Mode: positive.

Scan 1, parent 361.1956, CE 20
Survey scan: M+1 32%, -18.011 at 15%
++++ (above 70% of base peak): [55.0165 [C3H3O+]]
+++ (30-70%): [55.0597 85.0284 [C4H5O2+] 97.0644 [C6H9O+] 107.0846 [C8H11+] 121.0860 [C5H13O3+] 131.0831 [C10H11+] 141.1254 [C9H17O+] 157.0986 [C12H13+] 179.1377 191.9926 297.1803 [C20H25O2+ (loss of CH2O2 + H2O)] 298.1838 313.1740 343.1842 361.1940]
++ (10-30%): [226.1316 307.1612]
Call: Best ion formula, uncertain: C21H29O5+. This scan alone may not settle the call. (p = 0.78). Observed at 500 s.

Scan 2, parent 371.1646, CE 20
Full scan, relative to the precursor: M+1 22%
++++ (above 70% of base peak): [43.0535 [C3H7+] 149.1300 [C11H17+]]
+++ (30-70%): [41.0379 [C3H5+] 55.0529 [C4H7+] 67.0533 [C5H7+]]
++ (10-30%): [45.0333 [C2H5O+] 55.0172 [C3H3O+] 71.0845 [C5H11+] 83.0841 [C6H11+] 85.1003 [C6H13+] 93.0676 [C7H9+] 97.0630 [C6H9O+] 99.0786 [C6H11O+] 113.0951 [C7H13O+] 121.1001 [C9H13+] 150.1337 167.1397 195.1341]
Call: Best ion formula, uncertain: C18H27O8+. This scan alone may not settle the call. (p = 0.78). Observed at 500 s.

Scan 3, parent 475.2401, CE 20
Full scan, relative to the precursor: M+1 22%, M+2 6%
++++ (above 70% of base peak): [475.2394 [C22H39N2O7S+ (precursor)]]
++ (10-30%): [60.0793 [C3H10N+] 253.1396]
+ (below 10%): [57.0319 [C3H5O+] 57.0685 [C4H9+] 58.0645 [C3H8N+] 84.0806 [C5H10N+] 85.0266 [C4H5O2+] 86.0306 122.0245 151.1095 [C10H15O+] 164.0343 [C8H6NO3+] 166.0852 [C9H12NO2+] 187.0733 [C12H11O2+] 254.1410 256.1501 [C13H22NO4+] 298.1998 [C16H28NO4+] 302.2302 [C16H32NO4+]]
Call: Likely formula C22H38N2O7S ([M+H]+, ion C22H39N2O7S+). This scan alone may not settle the call. (p = 0.73). Observed at 503 s.
Structure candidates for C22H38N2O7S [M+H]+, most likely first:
  CCCCCC=CC(CC(=O)OC(CC(=O)[O-])C[N+](C)(C)C)SCC(NC(C)=O)C(=O)O (in silico): 0.12
  other: 0.88

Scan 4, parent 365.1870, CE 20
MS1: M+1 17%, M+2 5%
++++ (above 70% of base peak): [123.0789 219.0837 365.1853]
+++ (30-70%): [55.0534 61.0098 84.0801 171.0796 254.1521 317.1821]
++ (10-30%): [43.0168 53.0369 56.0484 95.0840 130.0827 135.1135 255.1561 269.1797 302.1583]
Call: Candidate ion formulas, none certain: C19H29N2O3S+ (score 0.38, explains 93%). Precursor loses CH4S to 317.1821. Small ions: 84.0801 C5H10N+, 56.0484 C3H6N+, 55.0534 C4H7+, 43.0168 C2H3O+. Commonly read as 84.0801 (lysine or pipecolate immonium), though other structures fit. Observed at 506 s.

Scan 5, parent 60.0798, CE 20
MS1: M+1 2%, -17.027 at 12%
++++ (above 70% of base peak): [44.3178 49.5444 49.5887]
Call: Best ion formula, uncertain: C3H10N+. Possibly formed in the source. Much of the strong signal is not assigned to this ion. Observed at 504 s.

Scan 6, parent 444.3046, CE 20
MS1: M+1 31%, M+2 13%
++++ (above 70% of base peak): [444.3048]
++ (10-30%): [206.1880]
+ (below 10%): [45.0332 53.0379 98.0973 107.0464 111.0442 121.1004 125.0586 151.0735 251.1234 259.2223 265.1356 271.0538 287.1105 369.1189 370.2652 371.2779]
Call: Candidate ion formulas, none certain: C22H42N3O6+ (score 0.11, explains 90%). Small ions: 98.0973 C6H12N+, 45.0332 C2H5O+. Observed at 505 s.

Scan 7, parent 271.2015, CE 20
++++ (above 70% of base peak): [55.0534 [C4H7+]]
+++ (30-70%): [43.0165 [C2H3O+] 65.0381 [C5H5+] 128.0584 142.0756 186.0401 225.1613 [C17H21+ (loss of C2H6O)] 239.0582 253.1900]
++ (10-30%): [67.0514 79.0523 [C6H7+] 89.0581 125.0581 130.0474 130.0750 134.0553 171.1140 [C13H15+] 214.1117]
Call: Best ion formula, uncertain: C19H27O+. The call may need more than this one scan. (p = 0.53) The spectrum may be mixed. Observed at 505 s.

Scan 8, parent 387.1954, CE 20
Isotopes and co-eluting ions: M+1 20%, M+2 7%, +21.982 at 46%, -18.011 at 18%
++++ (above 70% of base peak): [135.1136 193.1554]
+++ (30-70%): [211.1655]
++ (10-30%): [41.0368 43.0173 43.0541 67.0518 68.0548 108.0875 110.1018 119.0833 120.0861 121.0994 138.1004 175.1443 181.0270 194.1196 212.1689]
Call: Composition C19H31O8+; not identified further. This scan alone may not settle the call. Much of the strong signal is not assigned to this ion. Observed at 509 s.

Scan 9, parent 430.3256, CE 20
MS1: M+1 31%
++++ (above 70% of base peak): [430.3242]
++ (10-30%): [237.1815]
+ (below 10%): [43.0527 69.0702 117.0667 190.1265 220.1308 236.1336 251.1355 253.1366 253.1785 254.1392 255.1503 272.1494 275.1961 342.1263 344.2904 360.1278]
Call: Small ions: 69.0702 C5H9+, 43.0527 C3H7+. Observed at 508 s.

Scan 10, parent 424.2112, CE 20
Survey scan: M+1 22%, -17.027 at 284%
++++ (above 70% of base peak): [195.1353 [C12H19O2+]]
+++ (30-70%): [149.1297]
++ (10-30%): [43.0543 [C3H7+] 55.0545 [C4H7+] 69.0689 [C5H9+] 71.0843 [C5H11+] 79.0533 [C6H7+] 135.1153 [C10H15+] 167.1393 177.1254 [C12H17O+] 196.1382 231.1545]
+ (below 10%): [43.0170 [C2H3O+] 61.0389 68.0569 141.0149 159.1160 [C12H15+] 213.1451 [C12H21O3+]]
Call: Likely formula C18H30O10 ([M+NH4]+, ion C18H34NO10+). This scan alone may not settle the call. (p = 0.86). Observed at 501 s.

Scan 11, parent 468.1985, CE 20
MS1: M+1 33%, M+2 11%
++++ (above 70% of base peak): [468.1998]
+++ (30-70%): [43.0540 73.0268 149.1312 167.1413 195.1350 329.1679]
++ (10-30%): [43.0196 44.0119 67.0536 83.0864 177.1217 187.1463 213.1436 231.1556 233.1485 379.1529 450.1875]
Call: Precursor loses H2O to 450.1875. Small ions: 83.0864 C6H11+, 73.0268 C3H5O2+, 43.0540 C3H7+. Observed at 503 s.

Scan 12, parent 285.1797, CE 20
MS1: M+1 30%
++++ (above 70% of base peak): [43.0172 [C2H3O+]]
+++ (30-70%): [43.0538 [C3H7+] 45.0322 [C2H5O+] 57.0678 [C4H9+] 92.0552 105.0683 [C8H9+] 123.1154 [C9H15+] 137.0590 [C8H9O2+] 142.0719 145.1001 [C11H13+] 157.0995 [C12H13+]]
++ (10-30%): [42.0327 53.0012 [C3HO+] 60.0782 105.0443 130.0482 131.0817 285.1770]
Call: Composition C19H25O2+; not identified further. This scan alone may not settle the call. (p = 0.90). Observed at 503 s.

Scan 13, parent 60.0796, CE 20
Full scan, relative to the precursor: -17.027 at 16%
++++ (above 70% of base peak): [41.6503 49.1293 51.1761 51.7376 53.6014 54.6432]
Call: Composition C3H10N+; not identified further. Possibly formed in the source. Much of the strong signal is not assigned to this ion. Observed at 502 s.

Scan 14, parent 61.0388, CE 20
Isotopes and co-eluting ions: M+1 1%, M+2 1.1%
++++ (above 70% of base peak): [44.0117 [CH2NO+ (loss of NH3)]]
++ (10-30%): [44.3974 48.9730 50.3999 51.0604]
Call: Best ion formula, uncertain: CH5N2O+. (p = 0.54). Observed at 508 s.
Structure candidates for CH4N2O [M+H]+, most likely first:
  Urea, NC(N)=O: 0.41
  other: 0.59

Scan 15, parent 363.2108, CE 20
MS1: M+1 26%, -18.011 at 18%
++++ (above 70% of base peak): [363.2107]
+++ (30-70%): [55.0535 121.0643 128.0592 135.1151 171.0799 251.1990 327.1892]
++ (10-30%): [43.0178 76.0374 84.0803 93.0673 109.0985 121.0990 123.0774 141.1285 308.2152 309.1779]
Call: Precursor loses 2 H2O to 327.1892, 3 H2O to 309.1779. Small ions: 141.1285 C9H17O+, 84.0803 C5H10N+, 76.0374 C2H6NO2+, 55.0535 C4H7+, 43.0178 C2H3O+. Commonly read as 84.0803 (lysine or pipecolate immonium), though other structures fit. Observed at 505 s.

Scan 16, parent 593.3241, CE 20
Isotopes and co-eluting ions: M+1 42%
++++ (above 70% of base peak): [343.1603 345.1736 [C14H25N4O6+] 593.3259 [C33H45N4O6+ (precursor)]]
+++ (30-70%): [285.1556 344.1665]
++ (10-30%): [61.0384 159.0258 166.0842 [C9H12NO2+] 173.0926 [C7H13N2O3+] 180.0976 [C5H14N3O4+] 187.0741 [C12H11O2+] 269.7744 303.1656 416.2460 470.2521 [C27H36NO6+] 591.3081]
+ (below 10%): [289.1140 329.1482]
Call: Likely formula C33H44N4O6 ([M+H]+, ion C33H45N4O6+). Likely class: Tetrapyrroles and derivatives. This scan alone may not settle the call. (p = 0.81). Observed at 505 s.
Structure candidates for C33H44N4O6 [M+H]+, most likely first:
  CCC1=C(C)C(=O)NC1CC1=NC(=Cc2[nH]c(CC3NC(=O)C(CC)C3C)c(C)c2CCC(=O)O)C(CCC(=O)O)=C1C (in silico): 0.10
  CCC=C(C)C(Cc1[nH]c(C=C2N=C(CC3NC(=O)C(C)=C3CC)C(C)=C2CCC(=O)O)c(CCC(=O)O)c1C)NC=O: 0.03
  other: 0.87

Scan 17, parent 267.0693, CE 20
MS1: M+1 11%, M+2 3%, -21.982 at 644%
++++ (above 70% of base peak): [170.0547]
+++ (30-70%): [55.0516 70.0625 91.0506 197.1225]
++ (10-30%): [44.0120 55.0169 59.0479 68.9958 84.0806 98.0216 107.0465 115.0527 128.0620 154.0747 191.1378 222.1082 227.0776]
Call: Best ion formula, uncertain: C13H12N2NaO3+. This ion alone may not settle the call. Observed at 509 s.

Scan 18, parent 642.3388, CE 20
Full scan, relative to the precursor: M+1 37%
++++ (above 70% of base peak): [412.2798 430.2899]
+++ (30-70%): [448.2990 [C26H42NO5+]]
++ (10-30%): [123.0765 159.1125 209.1286 319.2351 337.2507 [C24H33O+] 413.2809 414.2835 449.3022 466.3115 [C26H44NO6+]]
+ (below 10%): [142.0734 146.1030 147.0777 185.1255 199.1438 355.2565]
Call: Best ion formula, uncertain: C32H52NO12+. This scan alone may not settle the call. (p = 0.70). Observed at 500 s.
Structure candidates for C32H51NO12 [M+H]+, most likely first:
  CC(CCC(=O)NCC(=O)O)C1CCC2C3C(O)CC4CC(OC5OC(C(=O)O)C(O)C(O)C5O)CCC4(C)C3CC(O)C12C: 0.24
  CC(CCC(=O)NCC(=O)O)C1CCC2C3CCC4CC(OC5OC(C(=O)O)C(O)C(O)C5O)CC(O)C4(C)C3CC(O)C12C: 0.04
  other: 0.72

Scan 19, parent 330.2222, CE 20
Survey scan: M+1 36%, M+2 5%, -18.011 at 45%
++++ (above 70% of base peak): [330.2224 [C17H32NO5+ (precursor)]]
+++ (30-70%): [60.0801 [C3H10N+]]
++ (10-30%): [55.0532 [C4H7+] 67.0531 [C5H7+] 81.0688 [C6H9+] 85.0271 [C4H5O2+] 123.1150 [C9H15+] 141.1250 [C9H17O+]]
+ (below 10%): [43.0171 [C2H3O+] 43.0532 [C3H7+] 44.0484 [C2H6N+] 57.0701 [C4H9+] 58.0641 [C3H8N+] 59.0494 [C3H7O+] 69.0693 [C5H9+] 93.0680 [C7H9+] 271.1499 [C14H23O5+ (loss of C3H9N)] 271.1992]
Call: Likely formula C17H31NO5 ([M+H]+, ion C17H32NO5+). (p = 0.88). Observed at 504 s.

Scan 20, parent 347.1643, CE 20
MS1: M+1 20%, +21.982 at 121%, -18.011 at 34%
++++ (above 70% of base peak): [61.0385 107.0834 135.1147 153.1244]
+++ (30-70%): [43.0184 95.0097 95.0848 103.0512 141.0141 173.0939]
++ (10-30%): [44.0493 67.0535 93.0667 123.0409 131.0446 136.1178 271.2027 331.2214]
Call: Best ion formula, uncertain: C16H27O8+. This scan alone may not settle the call. Much of the strong signal is not assigned to this ion. Observed at 508 s.

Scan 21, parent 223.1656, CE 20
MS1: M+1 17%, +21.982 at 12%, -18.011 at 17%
++++ (above 70% of base peak): [43.0534 [C3H7+]]
+++ (30-70%): [41.0379 [C3H5+] 45.0321 [C2H5O+]]
++ (10-30%): [43.0174 [C2H3O+] 46.0641 51.0220 [C4H3+] 53.0378 [C4H5+] 55.0527 [C4H7+] 56.9631 61.0268 [C2H5O2+] 67.0530 [C5H7+] 71.0463 125.0951 [C8H13O+ (loss of C6H10O)] 129.0694 135.0416 151.1094 [C10H15O+ (loss of C4H8O)] 163.1470 [C12H19+ (loss of C2H4O2)] 223.1644]
Call: Best ion formula, uncertain: C14H23O2+. This scan alone may not settle the call. (p = 0.86). Observed at 503 s.

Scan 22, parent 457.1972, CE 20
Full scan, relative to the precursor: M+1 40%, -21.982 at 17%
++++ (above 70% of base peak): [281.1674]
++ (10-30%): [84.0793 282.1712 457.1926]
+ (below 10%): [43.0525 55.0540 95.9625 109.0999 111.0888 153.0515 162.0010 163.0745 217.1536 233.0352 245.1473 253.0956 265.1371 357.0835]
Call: Precursor loses C6H8O6 to 281.1674. Small ions: 84.0793 C5H10N+, 55.0540 C4H7+, 43.0525 C3H7+. Observed at 505 s.

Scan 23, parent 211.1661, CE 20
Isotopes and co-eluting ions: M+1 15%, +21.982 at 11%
++++ (above 70% of base peak): [43.0166 [C2H3O+] 43.0534 [C3H7+] 53.0371 [C4H5+] 55.0526 [C4H7+] 59.0475 [C3H7O+] 135.0406]
+++ (30-70%): [45.0362 51.0223 [C4H3+] 55.0168 [C3H3O+] 65.0371 [C5H5+] 69.0689 [C5H9+] 77.0374 [C6H5+] 87.0085 107.0428 115.0543 119.0846 150.1336 166.0773]
Call: Composition C13H23O2+; not identified further. This scan alone may not settle the call. (p = 0.95). Observed at 505 s.
Structure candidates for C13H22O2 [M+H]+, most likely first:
  Neryl propionate, CCC(=O)OCC=C(C)CCC=C(C)C: 0.08
  Harzianumol E, C=CC=CCCC(O)C(O)CCC=CC: 0.04
  other: 0.88

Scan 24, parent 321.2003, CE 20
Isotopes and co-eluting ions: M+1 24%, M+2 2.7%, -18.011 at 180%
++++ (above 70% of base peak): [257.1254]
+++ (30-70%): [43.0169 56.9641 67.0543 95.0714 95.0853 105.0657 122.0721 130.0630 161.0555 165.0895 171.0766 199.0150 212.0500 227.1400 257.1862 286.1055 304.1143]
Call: Best ion formula, uncertain: C19H29O4+. This scan alone may not settle the call. Much of the strong signal is not assigned to this ion. Observed at 508 s.

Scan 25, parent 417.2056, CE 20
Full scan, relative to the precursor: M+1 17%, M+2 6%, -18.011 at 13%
++++ (above 70% of base peak): [43.0533 [C3H7+] 223.1658 [C14H23O2+]]
+++ (30-70%): [55.0537 [C4H7+]]
++ (10-30%): [43.0175 [C2H3O+] 45.0322 [C2H5O+] 53.0013 [C3HO+] 59.0122 [C2H3O2+] 98.9916 125.0937 [C8H13O+] 173.1257 181.0290 205.1554 [C14H21O+] 206.1586 224.1696 238.1566 241.0812 241.1918 [C18H25+] 311.2903]
Call: Best ion formula, uncertain: C20H33O9+. This scan alone may not settle the call. (p = 0.81). Observed at 503 s.

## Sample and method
Source: Homo sapiens
Acquired on: Bruker TIMS tof MS
Study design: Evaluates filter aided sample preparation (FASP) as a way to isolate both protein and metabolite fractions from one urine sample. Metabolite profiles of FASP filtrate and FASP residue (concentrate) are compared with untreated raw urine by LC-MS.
Material: urine
Extract: untreated raw urine
This injection: sample source: Urine; chromatography: Reversed phase; Bruker Intensity Solo 1.8 C18-2 (2.1 × 100 mm 1.8 μm 90 Å)
Project: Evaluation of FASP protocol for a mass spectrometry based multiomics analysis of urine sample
